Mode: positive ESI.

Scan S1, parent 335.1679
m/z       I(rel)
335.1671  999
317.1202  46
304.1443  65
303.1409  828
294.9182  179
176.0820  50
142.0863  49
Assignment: Tentative composition C13H28NaO8+. This ion alone may not settle the call. RT 104 s.
Peak assignments: 335.1671 C13H28NaO8+ (precursor) | 303.1409 C12H24NaO7+ loss of CH4O

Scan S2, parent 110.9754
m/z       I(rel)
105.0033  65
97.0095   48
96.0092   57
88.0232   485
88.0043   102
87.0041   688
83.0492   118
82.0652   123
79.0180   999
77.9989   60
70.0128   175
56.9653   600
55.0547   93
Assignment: No confident match or formula. RT 104 s.

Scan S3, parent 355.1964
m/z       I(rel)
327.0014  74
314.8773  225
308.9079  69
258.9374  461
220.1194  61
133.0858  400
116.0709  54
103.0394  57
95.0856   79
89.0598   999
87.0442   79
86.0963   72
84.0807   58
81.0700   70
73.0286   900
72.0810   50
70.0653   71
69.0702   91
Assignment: Ion C15H31O9+, likely [M+H]+ of C15H30O9; structure open. RT 104 s.
Chance of each structure for C15H30O9 [M+H]+: 0.20 O=COCCOCCOCCOCCOCCOCCOCCO (in silico) | 0.80 something else
Peak assignments: 103.0394 C4H7O3+ | 95.0856 C7H11+ | 89.0598 C4H9O2+ | 87.0442 C4H7O2+ | 81.0700 C6H9+ | 73.0286 C3H5O2+ | 69.0702 C5H9+

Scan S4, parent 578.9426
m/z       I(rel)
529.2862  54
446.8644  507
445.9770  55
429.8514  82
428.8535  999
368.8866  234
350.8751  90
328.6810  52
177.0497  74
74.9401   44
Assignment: Likely inorganic or metal-containing ion. RT 104 s.

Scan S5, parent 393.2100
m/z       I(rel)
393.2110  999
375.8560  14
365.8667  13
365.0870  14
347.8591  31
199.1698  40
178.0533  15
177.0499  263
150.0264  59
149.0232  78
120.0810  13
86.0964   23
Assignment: Ion formula C16H34NaO9+; adduct and structure open. This ion alone may not settle the call. RT 105 s.

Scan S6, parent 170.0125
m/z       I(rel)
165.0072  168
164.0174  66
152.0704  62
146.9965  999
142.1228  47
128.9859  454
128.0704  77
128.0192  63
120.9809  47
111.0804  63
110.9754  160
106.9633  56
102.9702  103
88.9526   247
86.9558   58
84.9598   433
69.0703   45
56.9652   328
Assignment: Likely calcium adduct ion: CaC5H8NO3+. RT 106 s.

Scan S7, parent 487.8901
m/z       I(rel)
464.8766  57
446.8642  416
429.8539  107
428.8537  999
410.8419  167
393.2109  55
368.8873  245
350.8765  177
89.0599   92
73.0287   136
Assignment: Likely inorganic or metal-containing ion. RT 106 s.

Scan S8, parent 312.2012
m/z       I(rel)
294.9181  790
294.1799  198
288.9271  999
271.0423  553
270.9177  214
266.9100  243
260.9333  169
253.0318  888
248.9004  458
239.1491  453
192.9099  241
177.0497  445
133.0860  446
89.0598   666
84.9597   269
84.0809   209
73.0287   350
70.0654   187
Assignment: Ion formula C13H30NO7+; adduct and structure open. A better scan would help confirm this. Much of the strong signal is not assigned to this ion. RT 107 s.

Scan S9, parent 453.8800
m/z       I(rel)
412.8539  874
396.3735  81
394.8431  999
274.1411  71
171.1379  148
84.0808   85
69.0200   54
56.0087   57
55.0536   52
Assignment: Likely inorganic or metal-containing ion. RT 107 s.

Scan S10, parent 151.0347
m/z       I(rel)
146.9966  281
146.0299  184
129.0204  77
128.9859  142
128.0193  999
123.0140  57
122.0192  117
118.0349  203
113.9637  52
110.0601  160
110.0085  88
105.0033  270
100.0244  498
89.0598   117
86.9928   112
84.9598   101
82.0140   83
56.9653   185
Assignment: Likely magnesium adduct ion: MgC5H7N2O2+. A better scan would help confirm this. RT 108 s.

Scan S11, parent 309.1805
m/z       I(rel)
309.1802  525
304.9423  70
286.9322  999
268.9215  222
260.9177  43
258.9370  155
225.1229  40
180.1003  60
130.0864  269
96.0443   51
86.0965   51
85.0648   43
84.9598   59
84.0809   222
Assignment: Tentative composition C16H25N2O4+. A better scan would help confirm this. Much of the strong signal is not assigned to this ion. RT 108 s.

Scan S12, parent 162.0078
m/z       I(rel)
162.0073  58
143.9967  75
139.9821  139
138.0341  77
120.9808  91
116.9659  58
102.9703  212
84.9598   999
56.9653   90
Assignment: Likely metal adduct ion. RT 108 s.

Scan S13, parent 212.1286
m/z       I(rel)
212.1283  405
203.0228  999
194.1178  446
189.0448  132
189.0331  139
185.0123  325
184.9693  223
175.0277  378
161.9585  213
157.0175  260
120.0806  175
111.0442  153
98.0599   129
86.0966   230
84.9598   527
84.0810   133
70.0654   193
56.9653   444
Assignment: Ion C11H18NO3+, likely [M+H]+ of C11H17NO3; structure open. Much of the strong signal is not assigned to this ion. RT 109 s.

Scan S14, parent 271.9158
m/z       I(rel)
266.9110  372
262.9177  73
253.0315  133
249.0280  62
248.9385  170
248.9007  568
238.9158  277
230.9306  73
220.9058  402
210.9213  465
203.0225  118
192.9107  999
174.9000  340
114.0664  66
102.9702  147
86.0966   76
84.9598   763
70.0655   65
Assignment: Likely inorganic or metal-containing ion. RT 110 s.

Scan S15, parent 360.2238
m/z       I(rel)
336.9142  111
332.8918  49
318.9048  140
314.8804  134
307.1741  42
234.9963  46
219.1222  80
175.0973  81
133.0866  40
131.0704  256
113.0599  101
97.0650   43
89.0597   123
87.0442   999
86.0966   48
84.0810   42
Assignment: Small ions: 131.0704 C6H11O3+, 113.0599 C6H9O2+, 89.0597 C4H9O2+, 87.0442 C4H7O2+. RT 110 s.

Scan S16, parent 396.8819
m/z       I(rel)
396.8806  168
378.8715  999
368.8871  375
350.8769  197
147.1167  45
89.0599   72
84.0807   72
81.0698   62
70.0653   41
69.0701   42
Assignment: Likely inorganic or metal-containing ion. RT 110 s.

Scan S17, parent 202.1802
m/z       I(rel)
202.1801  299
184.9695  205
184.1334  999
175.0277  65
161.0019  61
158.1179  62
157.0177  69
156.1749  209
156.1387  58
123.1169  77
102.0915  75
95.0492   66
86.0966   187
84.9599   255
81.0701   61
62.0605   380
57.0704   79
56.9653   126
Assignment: Ion C11H24NO2+, likely [M+H]+ of C11H23NO2; structure open. Much of the strong signal is not assigned to this ion. RT 111 s.

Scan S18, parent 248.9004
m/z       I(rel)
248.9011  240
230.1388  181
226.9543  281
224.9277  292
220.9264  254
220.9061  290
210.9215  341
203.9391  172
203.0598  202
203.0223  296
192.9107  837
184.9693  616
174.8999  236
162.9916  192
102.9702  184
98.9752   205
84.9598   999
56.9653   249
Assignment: Likely inorganic or metal-containing ion. RT 111 s.

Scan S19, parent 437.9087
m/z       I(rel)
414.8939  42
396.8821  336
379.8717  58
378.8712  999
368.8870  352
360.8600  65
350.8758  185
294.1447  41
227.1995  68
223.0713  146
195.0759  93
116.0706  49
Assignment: Likely inorganic or metal-containing ion. RT 111 s.

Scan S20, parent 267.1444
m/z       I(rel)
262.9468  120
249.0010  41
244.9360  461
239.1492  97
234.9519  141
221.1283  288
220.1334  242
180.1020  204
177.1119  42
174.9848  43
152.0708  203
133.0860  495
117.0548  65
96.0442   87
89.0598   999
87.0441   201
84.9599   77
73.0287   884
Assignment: Small ions: 152.0708 C8H10NO2+, 117.0548 C5H9O3+, 89.0598 C4H9O2+, 87.0441 C4H7O2+, 73.0287 C3H5O2+. Formula candidates: C11H23O7+ (45% of fragment height). RT 111 s.

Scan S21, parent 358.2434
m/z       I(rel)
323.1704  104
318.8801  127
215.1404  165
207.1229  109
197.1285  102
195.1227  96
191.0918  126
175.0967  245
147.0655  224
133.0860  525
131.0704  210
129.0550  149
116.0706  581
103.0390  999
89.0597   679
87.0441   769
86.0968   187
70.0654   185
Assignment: Tentative composition C15H36NO8+. This ion alone may not settle the call. RT 112 s.
Peak assignments: 195.1227 C8H19O5+ | 191.0918 C8H15O5+ | 175.0967 C8H15O4+ | 147.0655 C6H11O4+ | 131.0704 C6H11O3+ | 129.0550 C6H9O3+ | 116.0706 C5H10NO2+ | 103.0390 C4H7O3+ | 89.0597 C4H9O2+ | 87.0441 C4H7O2+ | 86.0968 C5H12N+ | 70.0654 C4H8N+

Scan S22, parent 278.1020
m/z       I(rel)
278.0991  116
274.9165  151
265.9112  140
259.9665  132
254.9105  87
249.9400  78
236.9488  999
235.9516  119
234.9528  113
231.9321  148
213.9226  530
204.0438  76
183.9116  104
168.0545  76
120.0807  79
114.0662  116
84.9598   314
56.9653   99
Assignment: Small ions: 120.0807 C8H10N+, 114.0662 C4H8N3O+. RT 112 s.

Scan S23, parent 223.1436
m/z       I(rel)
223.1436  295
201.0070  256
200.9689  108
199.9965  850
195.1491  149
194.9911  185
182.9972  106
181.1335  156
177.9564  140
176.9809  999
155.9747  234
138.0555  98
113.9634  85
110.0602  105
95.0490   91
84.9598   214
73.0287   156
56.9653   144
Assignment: Tentative composition C12H19N2O2+. A better scan would help confirm this. Much of the strong signal is not assigned to this ion. RT 112 s.

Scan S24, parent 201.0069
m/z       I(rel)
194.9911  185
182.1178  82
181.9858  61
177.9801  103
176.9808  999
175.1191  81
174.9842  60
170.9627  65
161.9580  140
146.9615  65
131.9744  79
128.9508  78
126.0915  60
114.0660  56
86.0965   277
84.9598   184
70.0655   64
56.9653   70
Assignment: Likely inorganic or metal-containing ion. RT 113 s.

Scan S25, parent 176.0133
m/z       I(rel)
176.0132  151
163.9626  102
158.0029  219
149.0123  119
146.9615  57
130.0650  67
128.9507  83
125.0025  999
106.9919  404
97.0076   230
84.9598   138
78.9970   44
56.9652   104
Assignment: Likely calcium adduct ion: CaC6H6N3O+. RT 113 s.

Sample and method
Organism: Homo sapiens
Acquired on: Q Exactive
Study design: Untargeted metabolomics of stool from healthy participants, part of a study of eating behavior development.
Extract: ethanol-water (9:1)
Clinical group: healthy
Method: C18 RP-UHPLC, Q Exactive, positive mode
Material: stool
Project: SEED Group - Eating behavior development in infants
